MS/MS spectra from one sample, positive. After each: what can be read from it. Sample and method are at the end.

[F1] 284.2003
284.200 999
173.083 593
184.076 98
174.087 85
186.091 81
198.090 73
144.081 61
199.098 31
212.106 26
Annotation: Tentatively 3-methyl-2-[(E)-non-2-enyl]-1H-quinolin-4-one, CCCCCCC=CCc1[nH]c2ccccc2c(=O)c1C (C19H25NO, [M+H]+). Class: Quinolines and derivatives. Estimated probability 0.62. tR 724 s.
Annotated peaks: m/z 284.200 precursor; m/z 212.106 C14H14NO+; m/z 198.090 C13H12NO+; m/z 186.091 C12H12NO+; m/z 184.076 C12H10NO+; m/z 173.083 C11H11NO+•; m/z 144.081 C10H10N+
Candidates for C19H25NO [M+H]+, with the chance of each: 3-methyl-2-[(E)-non-2-enyl]-1H-quinolin-4-one, CCCCCCC=CCc1[nH]c2ccccc2c(=O)c1C 0.62; 2-methyl-3-[(Z)-non-2-enyl]-1H-quinolin-4-one, CCCCCCC=CCc1c(C)[nH]c2ccccc2c1=O 0.06; something else 0.32

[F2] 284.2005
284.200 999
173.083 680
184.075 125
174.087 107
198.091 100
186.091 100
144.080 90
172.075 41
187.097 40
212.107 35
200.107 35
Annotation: Tentatively 3-methyl-2-[(E)-non-2-enyl]-1H-quinolin-4-one, CCCCCCC=CCc1[nH]c2ccccc2c(=O)c1C (C19H25NO, [M+H]+). Class: Quinolines and derivatives. Estimated probability 0.62. tR 721 s.
Annotated peaks: m/z 284.200 precursor; m/z 212.107 C14H14NO+; m/z 200.107 C13H14NO+; m/z 198.091 C13H12NO+; m/z 186.091 C12H12NO+; m/z 184.075 C12H10NO+; m/z 173.083 C11H11NO+•; m/z 172.075 C11H10NO+; m/z 144.080 C10H10N+
Candidates for C19H25NO [M+H]+, with the chance of each: 3-methyl-2-[(E)-non-2-enyl]-1H-quinolin-4-one, CCCCCCC=CCc1[nH]c2ccccc2c(=O)c1C 0.62; 2-methyl-3-[(Z)-non-2-enyl]-1H-quinolin-4-one, CCCCCCC=CCc1c(C)[nH]c2ccccc2c1=O 0.06; something else 0.32

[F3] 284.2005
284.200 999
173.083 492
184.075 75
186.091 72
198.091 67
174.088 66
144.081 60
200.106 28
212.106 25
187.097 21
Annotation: Tentatively 3-methyl-2-[(E)-non-2-enyl]-1H-quinolin-4-one, CCCCCCC=CCc1[nH]c2ccccc2c(=O)c1C (C19H25NO, [M+H]+). Class: Quinolines and derivatives. Estimated probability 0.62. tR 709 s.
Annotated peaks: m/z 284.200 precursor; m/z 212.106 C14H14NO+; m/z 200.106 C13H14NO+; m/z 198.091 C13H12NO+; m/z 186.091 C12H12NO+; m/z 184.075 C12H10NO+; m/z 173.083 C11H11NO+•; m/z 144.081 C10H10N+
Candidates for C19H25NO [M+H]+, with the chance of each: 3-methyl-2-[(E)-non-2-enyl]-1H-quinolin-4-one, CCCCCCC=CCc1[nH]c2ccccc2c(=O)c1C 0.62; 2-methyl-3-[(Z)-non-2-enyl]-1H-quinolin-4-one, CCCCCCC=CCc1c(C)[nH]c2ccccc2c1=O 0.06; something else 0.32

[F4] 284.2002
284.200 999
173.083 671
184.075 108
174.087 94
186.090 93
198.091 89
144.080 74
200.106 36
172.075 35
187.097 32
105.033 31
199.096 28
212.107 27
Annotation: Tentatively 3-methyl-2-[(E)-non-2-enyl]-1H-quinolin-4-one, CCCCCCC=CCc1[nH]c2ccccc2c(=O)c1C (C19H25NO, [M+H]+). Class: Quinolines and derivatives. Estimated probability 0.62. tR 707 s.
Annotated peaks: m/z 284.200 precursor; m/z 212.107 C14H14NO+; m/z 200.106 C13H14NO+; m/z 198.091 C13H12NO+; m/z 186.090 C12H12NO+; m/z 184.075 C12H10NO+; m/z 173.083 C11H11NO+•; m/z 172.075 C11H10NO+; m/z 144.080 C10H10N+; m/z 105.033 C7H5O+
Candidates for C19H25NO [M+H]+, with the chance of each: 3-methyl-2-[(E)-non-2-enyl]-1H-quinolin-4-one, CCCCCCC=CCc1[nH]c2ccccc2c(=O)c1C 0.62; 2-methyl-3-[(Z)-non-2-enyl]-1H-quinolin-4-one, CCCCCCC=CCc1c(C)[nH]c2ccccc2c1=O 0.06; something else 0.32

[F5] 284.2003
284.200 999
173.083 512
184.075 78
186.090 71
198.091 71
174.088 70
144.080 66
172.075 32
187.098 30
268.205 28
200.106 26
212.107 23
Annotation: Tentatively 3-methyl-2-[(E)-non-2-enyl]-1H-quinolin-4-one, CCCCCCC=CCc1[nH]c2ccccc2c(=O)c1C (C19H25NO, [M+H]+). Class: Quinolines and derivatives. Estimated probability 0.62. tR 692 s.
Annotated peaks: m/z 284.200 precursor; m/z 212.107 C14H14NO+; m/z 200.106 C13H14NO+; m/z 198.091 C13H12NO+; m/z 186.090 C12H12NO+; m/z 184.075 C12H10NO+; m/z 173.083 C11H11NO+•; m/z 172.075 C11H10NO+; m/z 144.080 C10H10N+
Candidates for C19H25NO [M+H]+, with the chance of each: 3-methyl-2-[(E)-non-2-enyl]-1H-quinolin-4-one, CCCCCCC=CCc1[nH]c2ccccc2c(=O)c1C 0.62; 2-methyl-3-[(Z)-non-2-enyl]-1H-quinolin-4-one, CCCCCCC=CCc1c(C)[nH]c2ccccc2c1=O 0.06; something else 0.32

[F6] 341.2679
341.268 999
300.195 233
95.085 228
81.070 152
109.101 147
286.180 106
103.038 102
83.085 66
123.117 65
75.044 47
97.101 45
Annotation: Composition C20H37O4+; not identified further. Estimated probability 0.99. tR 724 s.
Annotated peaks: m/z 341.268 precursor; m/z 123.117 C9H15+; m/z 109.101 C8H13+; m/z 103.038 C4H7O3+; m/z 97.101 C7H13+; m/z 95.085 C7H11+; m/z 83.085 C6H11+; m/z 81.070 C6H9+; m/z 75.044 C3H7O2+
Candidates for C20H38O5 [M+H-H2O]+, with the chance of each: (2-formyloxy-3-hydroxypropyl) hexadecanoate, CCCCCCCCCCCCCCCC(=O)OCC(CO)OC=O 0.07; (3-formyloxy-2-hydroxypropyl) hexadecanoate, CCCCCCCCCCCCCCCC(=O)OCC(O)COC=O 0.03; something else 0.90

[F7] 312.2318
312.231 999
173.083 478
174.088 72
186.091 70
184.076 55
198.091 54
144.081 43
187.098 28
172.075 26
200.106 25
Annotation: Tentatively CCCCCCCCC=CCc1[nH]c2ccccc2c(=O)c1C or a related isomer (C21H29NO, [M+H]+). Class: Quinolines and derivatives. Estimated probability 0.56. tR 736 s.
Annotated peaks: m/z 312.231 precursor; m/z 200.106 C13H14NO+; m/z 198.091 C13H12NO+; m/z 186.091 C12H12NO+; m/z 184.076 C12H10NO+; m/z 173.083 C11H11NO+•; m/z 172.075 C11H10NO+; m/z 144.081 C10H10N+
Candidates for C21H29NO [M+H]+, with the chance of each: CCCCCCCCC=CCc1[nH]c2ccccc2c(=O)c1C 0.56; CCCCCCCC=CCCc1cc(=O)c2ccccc2n1C (in silico) 0.04; something else 0.40

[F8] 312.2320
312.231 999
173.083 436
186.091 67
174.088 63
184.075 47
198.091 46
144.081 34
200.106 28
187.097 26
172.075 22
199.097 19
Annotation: Tentatively CCCCCCCCC=CCc1[nH]c2ccccc2c(=O)c1C or a related isomer (C21H29NO, [M+H]+). Class: Quinolines and derivatives. Estimated probability 0.56. tR 721 s.
Annotated peaks: m/z 312.231 precursor; m/z 198.091 C13H12NO+; m/z 186.091 C12H12NO+; m/z 184.075 C12H10NO+; m/z 173.083 C11H11NO+•; m/z 172.075 C11H10NO+; m/z 144.081 C10H10N+
Candidates for C21H29NO [M+H]+, with the chance of each: CCCCCCCCC=CCc1[nH]c2ccccc2c(=O)c1C 0.56; CCCCCCCC=CCCc1cc(=O)c2ccccc2n1C (in silico) 0.04; something else 0.40

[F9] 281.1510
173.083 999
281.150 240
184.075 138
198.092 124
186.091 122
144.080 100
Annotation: Best ion formula, uncertain: C17H22NaO2+. This ion alone may not settle the call. Some main peaks are unassigned, so the spectrum may be mixed. tR 710 s.

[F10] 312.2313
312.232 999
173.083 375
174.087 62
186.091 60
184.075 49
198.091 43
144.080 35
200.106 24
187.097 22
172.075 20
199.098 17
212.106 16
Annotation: Tentatively CCCCCCCCC=CCc1[nH]c2ccccc2c(=O)c1C or a related isomer (C21H29NO, [M+H]+). Class: Quinolines and derivatives. Estimated probability 0.56. tR 722 s.
Annotated peaks: m/z 312.232 precursor; m/z 212.106 C14H14NO+; m/z 200.106 C13H14NO+; m/z 198.091 C13H12NO+; m/z 186.091 C12H12NO+; m/z 184.075 C12H10NO+; m/z 173.083 C11H11NO+•; m/z 172.075 C11H10NO+; m/z 144.080 C10H10N+
Candidates for C21H29NO [M+H]+, with the chance of each: CCCCCCCCC=CCc1[nH]c2ccccc2c(=O)c1C 0.56; CCCCCCCC=CCCc1cc(=O)c2ccccc2n1C (in silico) 0.04; something else 0.40

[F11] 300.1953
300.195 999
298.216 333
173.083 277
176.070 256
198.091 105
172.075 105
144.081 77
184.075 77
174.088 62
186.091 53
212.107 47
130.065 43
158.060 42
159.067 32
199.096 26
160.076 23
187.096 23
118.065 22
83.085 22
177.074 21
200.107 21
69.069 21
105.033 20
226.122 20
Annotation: Ion C19H26NO2+, likely [M+H]+ of C19H25NO2; structure open. Class: Quinolines and derivatives. Estimated probability 0.98. tR 693 s.
Annotated peaks: m/z 300.195 precursor; m/z 226.122 C15H16NO+; m/z 212.107 C14H14NO+; m/z 200.107 C13H14NO+; m/z 198.091 C13H12NO+; m/z 186.091 C12H12NO+; m/z 184.075 C12H10NO+; m/z 176.070 C10H10NO2+; m/z 173.083 C11H11NO+•; m/z 172.075 C11H10NO+; m/z 160.076 C10H10NO+; m/z 158.060 C10H8NO+; m/z 144.081 C10H10N+; m/z 130.065 C9H8N+; m/z 118.065 C8H8N+; m/z 105.033 C7H5O+; m/z 83.085 C6H11+; m/z 69.069 C5H9+
Candidates for C19H25NO2 [M+H]+, with the chance of each: 1-hydroxy-3-methyl-2-[(E)-non-2-enyl]quinolin-4-one, CCCCCCC=CCc1c(C)c(=O)c2ccccc2n1O 0.30; something else 0.70

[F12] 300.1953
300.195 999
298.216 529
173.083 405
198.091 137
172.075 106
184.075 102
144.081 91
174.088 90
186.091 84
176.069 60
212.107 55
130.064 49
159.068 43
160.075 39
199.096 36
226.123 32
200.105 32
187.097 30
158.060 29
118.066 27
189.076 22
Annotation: Ion C19H26NO2+, likely [M+H]+ of C19H25NO2; structure open. Class: Quinolines and derivatives. Estimated probability 0.99. tR 692 s.
Annotated peaks: m/z 300.195 precursor; m/z 212.107 C14H14NO+; m/z 198.091 C13H12NO+; m/z 186.091 C12H12NO+; m/z 184.075 C12H10NO+; m/z 173.083 C11H11NO+•; m/z 172.075 C11H10NO+; m/z 160.075 C10H10NO+; m/z 158.060 C10H8NO+; m/z 144.081 C10H10N+; m/z 130.064 C9H8N+
Candidates for C19H25NO2 [M+H]+, with the chance of each: 1-hydroxy-3-methyl-2-[(E)-non-2-enyl]quinolin-4-one, CCCCCCC=CCc1c(C)c(=O)c2ccccc2n1O 0.30; something else 0.70

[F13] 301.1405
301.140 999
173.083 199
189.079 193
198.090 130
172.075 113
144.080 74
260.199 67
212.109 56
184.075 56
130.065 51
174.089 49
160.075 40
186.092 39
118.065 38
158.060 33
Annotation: Reads as calcium adduct ion (CaC10H26N2O4Na+). Estimated probability 0.57. tR 727 s.

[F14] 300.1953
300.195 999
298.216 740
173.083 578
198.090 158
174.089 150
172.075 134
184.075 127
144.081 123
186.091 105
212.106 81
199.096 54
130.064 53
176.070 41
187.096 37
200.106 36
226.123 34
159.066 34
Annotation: Ion C19H26NO2+, likely [M+H]+ of C19H25NO2; structure open. Class: Quinolines and derivatives. Estimated probability 0.99. tR 691 s.
Annotated peaks: m/z 300.195 precursor; m/z 226.123 C15H16NO+; m/z 200.106 C13H14NO+; m/z 198.090 C13H12NO+; m/z 186.091 C12H12NO+; m/z 184.075 C12H10NO+; m/z 176.070 C10H10NO2+; m/z 173.083 C11H11NO+•; m/z 172.075 C11H10NO+; m/z 144.081 C10H10N+; m/z 130.064 C9H8N+
Candidates for C19H25NO2 [M+H]+, with the chance of each: 1-hydroxy-3-methyl-2-[(E)-non-2-enyl]quinolin-4-one, CCCCCCC=CCc1c(C)c(=O)c2ccccc2n1O 0.30; something else 0.70

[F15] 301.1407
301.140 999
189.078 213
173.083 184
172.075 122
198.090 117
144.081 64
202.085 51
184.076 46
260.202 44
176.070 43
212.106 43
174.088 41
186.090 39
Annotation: Reads as calcium adduct ion (CaC10H26N2O4Na+). Estimated probability 0.57. tR 724 s.

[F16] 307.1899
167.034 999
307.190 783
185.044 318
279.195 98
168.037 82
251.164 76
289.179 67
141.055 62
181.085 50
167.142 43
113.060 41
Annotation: Ion C18H27O4+, likely [M+H]+ of C18H26O4; structure open. Estimated probability 0.81. tR 702 s.
Annotated peaks: m/z 307.190 precursor; m/z 289.179 C18H25O3+; m/z 279.195 C17H27O3+; m/z 251.164 C15H23O3+; m/z 181.085 C10H13O3+; m/z 167.142 C11H19O+; m/z 167.034 C8H7O4+; m/z 141.055 C7H9O3+; m/z 113.060 C6H9O2+
Candidates for C18H26O4 [M+H]+, with the chance of each: 1-(2-hydroxy-5-propanoylfuran-3-yl)-2-methyldec-2-en-1-one, CCCCCCCC=C(C)C(=O)c1cc(C(=O)CC)oc1O 0.20; Iso-malleicyprol, CCCCCCCC=C(C)C(=O)c1cc(C2(O)CC2)oc1O 0.17; something else 0.63

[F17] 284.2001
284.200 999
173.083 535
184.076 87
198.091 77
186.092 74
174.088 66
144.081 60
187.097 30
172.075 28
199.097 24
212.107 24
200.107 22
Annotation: Tentatively 3-methyl-2-[(E)-non-2-enyl]-1H-quinolin-4-one, CCCCCCC=CCc1[nH]c2ccccc2c(=O)c1C (C19H25NO, [M+H]+). Class: Quinolines and derivatives. Estimated probability 0.62. tR 723 s.
Annotated peaks: m/z 284.200 precursor; m/z 212.107 C14H14NO+; m/z 200.107 C13H14NO+; m/z 198.091 C13H12NO+; m/z 186.092 C12H12NO+; m/z 184.076 C12H10NO+; m/z 173.083 C11H11NO+•; m/z 172.075 C11H10NO+; m/z 144.081 C10H10N+
Candidates for C19H25NO [M+H]+, with the chance of each: 3-methyl-2-[(E)-non-2-enyl]-1H-quinolin-4-one, CCCCCCC=CCc1[nH]c2ccccc2c(=O)c1C 0.62; 2-methyl-3-[(Z)-non-2-enyl]-1H-quinolin-4-one, CCCCCCC=CCc1c(C)[nH]c2ccccc2c1=O 0.06; something else 0.32

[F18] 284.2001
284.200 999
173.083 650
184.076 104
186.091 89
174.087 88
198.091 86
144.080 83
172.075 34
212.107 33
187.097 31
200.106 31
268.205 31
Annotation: Tentatively 3-methyl-2-[(E)-non-2-enyl]-1H-quinolin-4-one, CCCCCCC=CCc1[nH]c2ccccc2c(=O)c1C (C19H25NO, [M+H]+). Class: Quinolines and derivatives. Estimated probability 0.62. tR 690 s.
Annotated peaks: m/z 284.200 precursor; m/z 212.107 C14H14NO+; m/z 198.091 C13H12NO+; m/z 186.091 C12H12NO+; m/z 184.076 C12H10NO+; m/z 173.083 C11H11NO+•; m/z 172.075 C11H10NO+; m/z 144.080 C10H10N+
Candidates for C19H25NO [M+H]+, with the chance of each: 3-methyl-2-[(E)-non-2-enyl]-1H-quinolin-4-one, CCCCCCC=CCc1[nH]c2ccccc2c(=O)c1C 0.62; 2-methyl-3-[(Z)-non-2-enyl]-1H-quinolin-4-one, CCCCCCC=CCc1c(C)[nH]c2ccccc2c1=O 0.06; something else 0.32

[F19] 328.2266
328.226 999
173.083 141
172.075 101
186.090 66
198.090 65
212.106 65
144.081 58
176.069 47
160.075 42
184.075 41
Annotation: Ion C21H30NO2+, likely [M+H]+ of C21H29NO2; structure open. Class: Quinolines and derivatives. Estimated probability 0.86. tR 727 s.
Annotated peaks: m/z 328.226 precursor; m/z 212.106 C14H14NO+; m/z 198.090 C13H12NO+; m/z 184.075 C12H10NO+; m/z 173.083 C11H11NO+•; m/z 172.075 C11H10NO+; m/z 160.075 C10H10NO+; m/z 144.081 C10H10N+
Candidates for C21H29NO2 [M+H]+, with the chance of each: 1-hydroxy-3-methyl-2-[(E)-undec-2-enyl]quinolin-4-one, CCCCCCCCC=CCc1c(C)c(=O)c2ccccc2n1O 0.45; something else 0.55

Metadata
Species: Burkholderia
Mass spectrometer: impact
This injection: time: 24 h; strain: Burkholderia multivorans CF-1; extract: ethyl acetate; medium: LB
Data set: Burkholderia trimethoprim LB
